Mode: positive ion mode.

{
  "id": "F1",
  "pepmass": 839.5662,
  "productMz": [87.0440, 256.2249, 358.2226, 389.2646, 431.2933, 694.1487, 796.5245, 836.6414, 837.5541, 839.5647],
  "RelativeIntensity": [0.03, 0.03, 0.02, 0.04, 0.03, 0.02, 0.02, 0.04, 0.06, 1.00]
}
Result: Small ions: 87.0440 C4H7O2+. No formula scored well. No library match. RT = 409 s

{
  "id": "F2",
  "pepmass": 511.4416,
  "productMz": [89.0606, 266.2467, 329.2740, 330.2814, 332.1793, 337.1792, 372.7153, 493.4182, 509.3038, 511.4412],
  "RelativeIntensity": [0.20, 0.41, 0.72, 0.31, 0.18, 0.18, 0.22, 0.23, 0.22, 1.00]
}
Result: Small ions: 89.0606 C4H9O2+. No formula scored well. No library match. RT = 465 s

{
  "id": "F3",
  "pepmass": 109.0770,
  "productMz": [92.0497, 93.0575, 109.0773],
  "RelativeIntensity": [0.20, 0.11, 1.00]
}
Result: Ion formula probably C6H9N2+. May be an in-source fragment. RT = 597 s.
Assigned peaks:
  92.0497 C6H6N+ loss of NH3
  109.0773 C6H9N2+ (precursor)

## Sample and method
Organism: Homo sapiens
Acquired on: maXis
Preparation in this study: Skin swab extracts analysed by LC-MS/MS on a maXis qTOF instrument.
Material: skin swab extract
Dataset: skin swabs
Keywords: skin swabs, lesions
